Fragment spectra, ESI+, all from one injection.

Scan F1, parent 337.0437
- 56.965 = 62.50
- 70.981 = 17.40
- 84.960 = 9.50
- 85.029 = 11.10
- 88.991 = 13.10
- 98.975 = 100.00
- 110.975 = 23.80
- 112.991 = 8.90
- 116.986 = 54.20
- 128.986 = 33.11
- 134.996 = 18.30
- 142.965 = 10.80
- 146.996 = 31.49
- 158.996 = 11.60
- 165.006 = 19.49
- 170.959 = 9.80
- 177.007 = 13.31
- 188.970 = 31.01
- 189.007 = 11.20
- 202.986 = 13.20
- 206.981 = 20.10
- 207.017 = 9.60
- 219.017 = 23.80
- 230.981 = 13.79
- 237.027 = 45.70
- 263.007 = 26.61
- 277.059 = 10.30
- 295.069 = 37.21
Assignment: Likely calcium adduct ion: CaC10H17O10+. (p = 0.92). Energy setting: 27.5.

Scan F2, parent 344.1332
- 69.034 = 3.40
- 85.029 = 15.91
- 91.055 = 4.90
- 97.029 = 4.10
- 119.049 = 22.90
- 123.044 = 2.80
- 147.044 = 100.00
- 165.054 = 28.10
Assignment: Tentatively Coumaroyl Hexoside, O=C(C=Cc1ccc(O)cc1)OC1OC(CO)C(O)C(O)C1O or a related isomer (C15H18O8, [M+NH4]+). (p = 0.55). Energy setting: 27.5.
Assigned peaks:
  85.029: C4H5O2+
  91.055: C7H7+
  97.029: C5H5O2+
  119.049: C8H7O+
  147.044: C9H7O2+
  165.054: C9H9O3+
Possible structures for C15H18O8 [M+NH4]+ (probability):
  55% Coumaroyl Hexoside, O=C(C=Cc1ccc(O)cc1)OC1OC(CO)C(O)C(O)C1O
  5% O=C(C=Cc1ccccc1O)OC1OC(CO)C(O)C(O)C1O
  4% O=C(C=Cc1ccc(O)cc1)OCC1OC(O)C(O)C(O)C1O
  4% O=C(O)C=Cc1ccc(OC2OC(CO)C(O)C(O)C2O)cc1
  32% other

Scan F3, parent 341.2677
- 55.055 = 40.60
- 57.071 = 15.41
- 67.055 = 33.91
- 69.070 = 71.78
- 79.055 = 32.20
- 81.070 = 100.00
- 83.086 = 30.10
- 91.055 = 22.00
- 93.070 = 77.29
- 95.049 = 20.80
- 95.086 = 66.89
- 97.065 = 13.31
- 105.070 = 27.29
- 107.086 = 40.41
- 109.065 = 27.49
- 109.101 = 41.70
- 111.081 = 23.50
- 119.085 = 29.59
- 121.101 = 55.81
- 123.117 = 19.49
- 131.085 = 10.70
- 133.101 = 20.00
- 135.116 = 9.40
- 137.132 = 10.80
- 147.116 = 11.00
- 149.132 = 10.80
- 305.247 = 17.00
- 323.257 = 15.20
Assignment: Likely formula C20H36O4 ([M+H]+, ion C20H37O4+). (p = 0.78). Energy setting: 27.5.
Assigned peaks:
  55.055: C4H7+
  57.071: C4H9+
  67.055: C5H7+
  69.070: C5H9+
  79.055: C6H7+
  81.070: C6H9+
  83.086: C6H11+
  91.055: C7H7+
  93.070: C7H9+
  95.049: C6H7O+
  95.086: C7H11+
  97.065: C6H9O+
  105.070: C8H9+
  107.086: C8H11+
  109.065: C7H9O+
  109.101: C8H13+
  111.081: C7H11O+
  119.085: C9H11+
  121.101: C9H13+
  123.117: C9H15+
  131.085: C10H11+
  133.101: C10H13+
  135.116: C10H15+
  137.132: C10H17+
  147.116: C11H15+
  149.132: C11H17+
  305.247: C20H33O2+ (loss of 2 H2O)
  323.257: C20H35O3+ (loss of H2O)

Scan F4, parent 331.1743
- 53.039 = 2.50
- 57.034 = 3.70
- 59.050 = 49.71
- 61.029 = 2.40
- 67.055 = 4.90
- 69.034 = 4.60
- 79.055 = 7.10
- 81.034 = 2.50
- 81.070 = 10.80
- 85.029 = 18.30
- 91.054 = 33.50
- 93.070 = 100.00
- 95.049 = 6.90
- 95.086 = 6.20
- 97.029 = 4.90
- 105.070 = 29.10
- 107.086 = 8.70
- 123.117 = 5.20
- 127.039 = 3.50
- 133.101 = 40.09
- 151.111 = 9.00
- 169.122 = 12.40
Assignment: Ion formula probably C16H27O7+. (p = 0.76). Energy setting: 27.5.
Assigned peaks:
  59.050: C3H7O+
  67.055: C5H7+
  69.034: C4H5O+
  79.055: C6H7+
  81.070: C6H9+
  85.029: C4H5O2+
  91.054: C7H7+
  93.070: C7H9+
  95.049: C6H7O+
  95.086: C7H11+
  97.029: C5H5O2+
  105.070: C8H9+
  107.086: C8H11+
  123.117: C9H15+
  133.101: C10H13+
  151.111: C10H15O+
  169.122: C10H17O2+

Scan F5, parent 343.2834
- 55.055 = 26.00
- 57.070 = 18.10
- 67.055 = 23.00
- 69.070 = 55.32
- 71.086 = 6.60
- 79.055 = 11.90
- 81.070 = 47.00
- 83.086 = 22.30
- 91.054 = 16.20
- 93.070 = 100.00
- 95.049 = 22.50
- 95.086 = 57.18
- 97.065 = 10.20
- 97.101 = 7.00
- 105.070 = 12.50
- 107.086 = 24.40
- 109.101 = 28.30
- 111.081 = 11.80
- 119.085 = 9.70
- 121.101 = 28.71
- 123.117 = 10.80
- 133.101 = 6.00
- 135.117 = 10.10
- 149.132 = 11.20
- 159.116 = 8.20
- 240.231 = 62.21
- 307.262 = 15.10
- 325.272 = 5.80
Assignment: Likely formula C20H38O4 ([M+H]+, ion C20H39O4+). (p = 0.75). Energy setting: 27.5.
Assigned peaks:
  55.055: C4H7+
  57.070: C4H9+
  67.055: C5H7+
  69.070: C5H9+
  71.086: C5H11+
  79.055: C6H7+
  81.070: C6H9+
  83.086: C6H11+
  91.054: C7H7+
  93.070: C7H9+
  95.049: C6H7O+
  95.086: C7H11+
  97.065: C6H9O+
  97.101: C7H13+
  105.070: C8H9+
  107.086: C8H11+
  109.101: C8H13+
  111.081: C7H11O+
  119.085: C9H11+
  121.101: C9H13+
  123.117: C9H15+
  133.101: C10H13+
  135.117: C10H15+
  149.132: C11H17+
  159.116: C12H15+
  307.262: C20H35O2+ (loss of 2 H2O)
  325.272: C20H37O3+ (loss of H2O)

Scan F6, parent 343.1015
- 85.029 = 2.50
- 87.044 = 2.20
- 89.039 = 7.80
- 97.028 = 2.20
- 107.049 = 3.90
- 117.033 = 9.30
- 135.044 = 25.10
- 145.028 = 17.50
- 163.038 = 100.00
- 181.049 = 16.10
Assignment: Tentatively Caffeic acid hexoside, O=C(C=Cc1ccc(O)c(O)c1)OC1OC(CO)C(O)C(O)C1O or a related isomer (C15H18O9, [M+H]+). (p = 0.59). Energy setting: 27.5.
Assigned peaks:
  89.039: C7H5+
  117.033: C8H5O+
  135.044: C8H7O2+
  145.028: C9H5O2+
  163.038: C9H7O3+
  181.049: C9H9O4+
Possible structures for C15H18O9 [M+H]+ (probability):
  59% Caffeic acid hexoside, O=C(C=Cc1ccc(O)c(O)c1)OC1OC(CO)C(O)C(O)C1O
  4% Caffeic acid 3-glucoside, O=C(O)C=Cc1ccc(O)c(OC2OC(CO)C(O)C(O)C2O)c1
  37% other

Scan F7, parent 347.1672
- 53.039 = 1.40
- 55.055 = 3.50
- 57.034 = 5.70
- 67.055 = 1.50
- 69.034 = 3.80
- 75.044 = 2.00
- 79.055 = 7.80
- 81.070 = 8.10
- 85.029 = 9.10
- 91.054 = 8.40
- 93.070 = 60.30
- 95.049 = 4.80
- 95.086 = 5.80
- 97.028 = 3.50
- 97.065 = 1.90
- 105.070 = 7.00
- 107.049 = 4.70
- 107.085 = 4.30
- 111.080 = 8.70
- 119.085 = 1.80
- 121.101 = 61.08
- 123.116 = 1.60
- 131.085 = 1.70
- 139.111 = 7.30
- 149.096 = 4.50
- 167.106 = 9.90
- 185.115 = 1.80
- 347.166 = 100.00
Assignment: Small ions: 149.096 C10H13O+, 139.111 C9H15O+, 121.101 C9H13+, 111.080 C7H11O+, 107.085 C8H11+, 107.049 C7H7O+, 105.070 C8H9+, 97.028 C5H5O2+, 95.086 C7H11+, 95.049 C6H7O+, 93.070 C7H9+, 91.054 C7H7+, 85.029 C4H5O2+, 81.070 C6H9+, 79.055 C6H7+, 69.034 C4H5O+. Formula candidates: C14H28NaO8+ (93% of fragment height). Energy setting: 27.5.

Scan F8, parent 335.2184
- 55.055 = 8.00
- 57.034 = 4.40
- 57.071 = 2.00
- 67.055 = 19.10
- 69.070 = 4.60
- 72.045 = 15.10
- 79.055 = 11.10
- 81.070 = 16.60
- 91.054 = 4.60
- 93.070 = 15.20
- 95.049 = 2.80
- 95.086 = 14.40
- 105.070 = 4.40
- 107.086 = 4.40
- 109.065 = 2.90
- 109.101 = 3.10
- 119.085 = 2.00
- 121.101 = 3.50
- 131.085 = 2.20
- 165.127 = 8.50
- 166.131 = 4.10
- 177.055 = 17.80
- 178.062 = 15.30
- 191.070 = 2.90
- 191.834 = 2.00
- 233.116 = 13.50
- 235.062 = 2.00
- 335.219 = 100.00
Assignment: Small ions: 165.127 C11H17O+, 131.085 C10H11+, 121.101 C9H13+, 119.085 C9H11+, 109.101 C8H13+, 109.065 C7H9O+, 107.086 C8H11+, 105.070 C8H9+, 95.086 C7H11+, 95.049 C6H7O+, 93.070 C7H9+, 91.054 C7H7+, 81.070 C6H9+, 79.055 C6H7+, 69.070 C5H9+. Possible markers: 91.054 (benzyl or tropylium). Energy setting: 27.5.

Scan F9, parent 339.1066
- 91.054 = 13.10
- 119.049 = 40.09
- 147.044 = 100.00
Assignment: [M+H]+ of C16H18O8; best candidate, uncertain: O=C(C=Cc1ccc(O)cc1)OC1CC(O)(C(=O)O)CC(O)C1O. (p = 0.50). Energy setting: 27.5.
Assigned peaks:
  91.054: C7H7+
  119.049: C8H7O+
  147.044: C9H7O2+
Possible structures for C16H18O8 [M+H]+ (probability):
  50% O=C(C=Cc1ccc(O)cc1)OC1CC(O)(C(=O)O)CC(O)C1O
  12% 4-P-Coumaroylquinic acid, O=C(C=Cc1ccc(O)cc1)OC1C(O)CC(O)(C(=O)O)CC1O
  38% other

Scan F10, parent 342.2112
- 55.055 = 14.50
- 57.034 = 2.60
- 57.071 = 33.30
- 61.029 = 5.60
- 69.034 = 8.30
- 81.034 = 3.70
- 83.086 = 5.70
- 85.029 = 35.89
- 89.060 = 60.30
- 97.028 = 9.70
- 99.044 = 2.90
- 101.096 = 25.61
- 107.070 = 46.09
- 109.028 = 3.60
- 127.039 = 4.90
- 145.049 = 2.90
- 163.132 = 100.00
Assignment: Likely CCCCOCCOCCOC1OC(CO)C(O)C(O)C1O or a close isomer (C14H28O8, [M+NH4]+). (p = 0.73). Energy setting: 27.5.
Assigned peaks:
  55.055: C4H7+
  57.071: C4H9+
  61.029: C2H5O2+
  69.034: C4H5O+
  83.086: C6H11+
  85.029: C4H5O2+
  89.060: C4H9O2+
  97.028: C5H5O2+
  101.096: C6H13O+
  107.070: C4H11O3+
  127.039: C6H7O3+
  163.132: C8H19O3+
Possible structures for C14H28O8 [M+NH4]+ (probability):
  73% CCCCOCCOCCOC1OC(CO)C(O)C(O)C1O
  27% other

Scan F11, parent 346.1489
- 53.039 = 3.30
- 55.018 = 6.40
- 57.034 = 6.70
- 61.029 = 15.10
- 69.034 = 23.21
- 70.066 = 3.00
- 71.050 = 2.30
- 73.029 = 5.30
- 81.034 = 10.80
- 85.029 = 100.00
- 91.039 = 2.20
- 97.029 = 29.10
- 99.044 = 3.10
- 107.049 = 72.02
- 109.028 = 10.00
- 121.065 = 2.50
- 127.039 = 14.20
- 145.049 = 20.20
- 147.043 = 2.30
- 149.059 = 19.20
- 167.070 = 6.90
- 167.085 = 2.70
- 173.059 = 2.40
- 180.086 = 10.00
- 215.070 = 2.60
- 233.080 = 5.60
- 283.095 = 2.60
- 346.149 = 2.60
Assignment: Tentatively O=C(O)CCc1ccc(OC2OC(CO)C(O)C(O)C2O)cc1 or a related isomer (C15H20O8, [M+NH4]+). (p = 0.62). Energy setting: 27.5.
Assigned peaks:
  55.018: C3H3O+
  57.034: C3H5O+
  61.029: C2H5O2+
  69.034: C4H5O+
  73.029: C3H5O2+
  81.034: C5H5O+
  85.029: C4H5O2+
  97.029: C5H5O2+
  107.049: C7H7O+
  109.028: C6H5O2+
  127.039: C6H7O3+
  145.049: C6H9O4+
  149.059: C9H9O2+
  167.070: C9H11O3+
  180.086: C6H14NO5+
  233.080: C13H13O4+
  346.149: C15H24NO8+ precursor
Possible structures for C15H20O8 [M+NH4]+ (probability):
  62% O=C(O)CCc1ccc(OC2OC(CO)C(O)C(O)C2O)cc1
  4% COC(=O)Cc1ccc(OC2OC(CO)C(O)C(O)C2O)cc1
  34% other

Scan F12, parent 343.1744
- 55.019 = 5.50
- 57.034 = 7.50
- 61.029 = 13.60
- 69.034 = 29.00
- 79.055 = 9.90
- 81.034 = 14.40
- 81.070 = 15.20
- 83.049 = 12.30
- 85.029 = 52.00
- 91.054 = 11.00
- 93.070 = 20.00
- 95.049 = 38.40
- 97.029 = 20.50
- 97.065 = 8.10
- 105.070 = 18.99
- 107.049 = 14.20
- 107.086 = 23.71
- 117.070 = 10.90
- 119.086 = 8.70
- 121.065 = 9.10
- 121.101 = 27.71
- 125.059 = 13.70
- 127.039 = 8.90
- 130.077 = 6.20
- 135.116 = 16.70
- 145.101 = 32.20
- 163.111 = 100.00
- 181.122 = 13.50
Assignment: Likely formula C17H26O7 ([M+H]+, ion C17H27O7+). (p = 0.75). Energy setting: 27.5.
Assigned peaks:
  55.019: C3H3O+
  57.034: C3H5O+
  61.029: C2H5O2+
  69.034: C4H5O+
  79.055: C6H7+
  81.034: C5H5O+
  81.070: C6H9+
  83.049: C5H7O+
  85.029: C4H5O2+
  91.054: C7H7+
  93.070: C7H9+
  95.049: C6H7O+
  97.029: C5H5O2+
  97.065: C6H9O+
  105.070: C8H9+
  107.049: C7H7O+
  107.086: C8H11+
  117.070: C9H9+
  119.086: C9H11+
  121.065: C8H9O+
  121.101: C9H13+
  125.059: C7H9O2+
  127.039: C6H7O3+
  135.116: C10H15+
  145.101: C11H13+
  163.111: C11H15O+
  181.122: C11H17O2+
Possible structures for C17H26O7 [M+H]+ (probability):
  13% Jasmolone glucoside, CCC=CCC1=C(C)C(OC2OC(CO)C(O)C(O)C2O)CC1=O
  87% other

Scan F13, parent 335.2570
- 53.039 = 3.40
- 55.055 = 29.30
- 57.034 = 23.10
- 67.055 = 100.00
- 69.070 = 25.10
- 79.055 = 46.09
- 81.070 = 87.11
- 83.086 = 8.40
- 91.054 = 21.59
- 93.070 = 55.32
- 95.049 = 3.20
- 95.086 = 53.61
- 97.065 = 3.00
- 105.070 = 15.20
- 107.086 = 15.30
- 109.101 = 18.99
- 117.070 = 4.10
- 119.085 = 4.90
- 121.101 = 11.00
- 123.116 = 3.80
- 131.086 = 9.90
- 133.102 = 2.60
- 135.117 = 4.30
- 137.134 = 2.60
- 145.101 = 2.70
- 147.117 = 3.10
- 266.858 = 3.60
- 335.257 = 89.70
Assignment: Tentatively the lipid MG 18:3 (C21H36O4, [M+H-H2O]+). (p = 0.60). Energy setting: 27.5.
Assigned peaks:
  55.055: C4H7+
  57.034: C3H5O+
  67.055: C5H7+
  69.070: C5H9+
  79.055: C6H7+
  81.070: C6H9+
  83.086: C6H11+
  91.054: C7H7+
  93.070: C7H9+
  95.086: C7H11+
  105.070: C8H9+
  107.086: C8H11+
  109.101: C8H13+
  117.070: C9H9+
  119.085: C9H11+
  121.101: C9H13+
  131.086: C10H11+
  135.117: C10H15+
  335.257: C21H35O3+ precursor

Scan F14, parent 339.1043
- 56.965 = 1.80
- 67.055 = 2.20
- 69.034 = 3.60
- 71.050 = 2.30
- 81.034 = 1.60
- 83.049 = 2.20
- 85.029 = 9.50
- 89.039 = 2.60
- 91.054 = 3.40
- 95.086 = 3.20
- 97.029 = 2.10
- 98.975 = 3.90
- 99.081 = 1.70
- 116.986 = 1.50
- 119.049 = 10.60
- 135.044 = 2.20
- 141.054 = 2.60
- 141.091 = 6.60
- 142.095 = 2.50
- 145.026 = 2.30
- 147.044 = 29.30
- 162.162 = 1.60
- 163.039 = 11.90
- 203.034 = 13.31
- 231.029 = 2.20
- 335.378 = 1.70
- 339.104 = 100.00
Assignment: Formula candidates: C14H20NaO8+ (92% of fragment height). If right, neutral C14H20O8, [M+Na]+. If C14H20NaO8+: assigned ions: 203.034 C11H7O4+, 163.039 C9H7O3+, 147.044 C9H7O2+, 145.026 C7H6NaO2+, 141.091 C8H13O2+, 141.054 C7H9O3+, 135.044 C8H7O2+, 119.049 C8H7O+, 99.081 C6H11O+, 97.029 C5H5O2+, 95.086 C7H11+, 91.054 C7H7+, 89.039 C7H5+, 85.029 C4H5O2+, 83.049 C5H7O+, 81.034 C5H5O+, 71.050 C4H7O+, 69.034 C4H5O+, 67.055 C5H7+. Energy setting: 27.5.

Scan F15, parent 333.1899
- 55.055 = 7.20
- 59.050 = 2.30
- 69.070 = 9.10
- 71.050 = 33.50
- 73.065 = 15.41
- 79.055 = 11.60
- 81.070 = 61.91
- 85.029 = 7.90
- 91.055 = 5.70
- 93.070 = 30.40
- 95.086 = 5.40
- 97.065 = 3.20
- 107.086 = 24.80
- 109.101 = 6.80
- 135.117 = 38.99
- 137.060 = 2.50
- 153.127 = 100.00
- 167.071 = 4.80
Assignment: Likely formula C16H28O7 ([M+H]+, ion C16H29O7+). (p = 0.86). Energy setting: 27.5.
Assigned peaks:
  55.055: C4H7+
  69.070: C5H9+
  71.050: C4H7O+
  73.065: C4H9O+
  79.055: C6H7+
  81.070: C6H9+
  85.029: C4H5O2+
  91.055: C7H7+
  93.070: C7H9+
  95.086: C7H11+
  107.086: C8H11+
  109.101: C8H13+
  135.117: C10H15+
  153.127: C10H17O+
  167.071: C9H11O3+

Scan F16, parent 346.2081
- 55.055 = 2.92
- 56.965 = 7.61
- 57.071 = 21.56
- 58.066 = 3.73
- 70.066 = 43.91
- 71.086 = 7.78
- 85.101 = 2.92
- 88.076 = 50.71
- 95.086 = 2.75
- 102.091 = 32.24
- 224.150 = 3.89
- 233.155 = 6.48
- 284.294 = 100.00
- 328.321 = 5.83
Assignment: Ion formula probably C14H28N5O5+. The call may need more than this one scan. (p = 0.57). Energy setting: 27.5.
Assigned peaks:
  57.071: C4H9+
  70.066: C4H8N+
  71.086: C5H11+
  88.076: C4H10NO+
  102.091: C5H12NO+
Possible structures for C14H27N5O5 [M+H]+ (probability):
  10% CC(N)C(=O)NCC(=O)NC(C)C(=O)NC(CCCCN)C(=O)O (in silico)
  90% other

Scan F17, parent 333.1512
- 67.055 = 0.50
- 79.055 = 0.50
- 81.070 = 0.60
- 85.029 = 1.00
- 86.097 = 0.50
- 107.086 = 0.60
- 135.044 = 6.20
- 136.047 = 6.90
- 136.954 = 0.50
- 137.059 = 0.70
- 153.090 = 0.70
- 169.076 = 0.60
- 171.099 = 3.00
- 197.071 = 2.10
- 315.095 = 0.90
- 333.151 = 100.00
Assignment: Mass differences fit C6H10O5 to 171.099. Small ions: 107.086 C8H11+, 86.097 C5H12N+, 85.029 C4H5O2+, 81.070 C6H9+, 79.055 C6H7+. Energy setting: 27.5.

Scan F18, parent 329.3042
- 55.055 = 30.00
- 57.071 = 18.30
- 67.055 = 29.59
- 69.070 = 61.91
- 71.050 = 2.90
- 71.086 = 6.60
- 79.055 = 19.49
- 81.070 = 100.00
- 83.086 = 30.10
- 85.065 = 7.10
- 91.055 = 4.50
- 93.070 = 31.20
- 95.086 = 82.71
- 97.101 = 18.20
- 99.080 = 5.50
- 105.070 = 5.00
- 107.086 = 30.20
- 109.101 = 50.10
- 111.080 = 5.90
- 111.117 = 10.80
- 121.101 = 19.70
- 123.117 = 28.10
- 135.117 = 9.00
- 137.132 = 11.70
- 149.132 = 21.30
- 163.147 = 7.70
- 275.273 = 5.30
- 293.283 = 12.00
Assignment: Likely formula C20H40O3 ([M+H]+, ion C20H41O3+). (p = 0.76). Energy setting: 27.5.
Assigned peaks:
  55.055: C4H7+
  57.071: C4H9+
  67.055: C5H7+
  69.070: C5H9+
  71.086: C5H11+
  79.055: C6H7+
  81.070: C6H9+
  83.086: C6H11+
  85.065: C5H9O+
  91.055: C7H7+
  93.070: C7H9+
  95.086: C7H11+
  97.101: C7H13+
  99.080: C6H11O+
  105.070: C8H9+
  107.086: C8H11+
  109.101: C8H13+
  111.080: C7H11O+
  111.117: C8H15+
  121.101: C9H13+
  123.117: C9H15+
  135.117: C10H15+
  137.132: C10H17+
  149.132: C11H17+
  163.147: C12H19+
  275.273: C20H35+ (loss of 3 H2O)
  293.283: C20H37O+ (loss of 2 H2O)

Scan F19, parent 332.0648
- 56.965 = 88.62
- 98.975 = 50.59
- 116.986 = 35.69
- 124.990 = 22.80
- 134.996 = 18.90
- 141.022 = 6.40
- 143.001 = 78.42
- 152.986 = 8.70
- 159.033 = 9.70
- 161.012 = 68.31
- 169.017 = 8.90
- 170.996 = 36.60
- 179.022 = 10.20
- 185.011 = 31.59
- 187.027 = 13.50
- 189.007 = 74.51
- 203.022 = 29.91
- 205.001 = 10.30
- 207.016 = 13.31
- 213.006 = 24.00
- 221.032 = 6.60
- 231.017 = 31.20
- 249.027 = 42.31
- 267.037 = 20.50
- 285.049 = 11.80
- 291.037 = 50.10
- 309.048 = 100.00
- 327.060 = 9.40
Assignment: Likely calcium adduct ion: CaC11H18NO8+. (p = 0.76). Energy setting: 27.5.

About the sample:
Source given for the study: Nerium oleander
Instrument: Q Exactive
Dataset: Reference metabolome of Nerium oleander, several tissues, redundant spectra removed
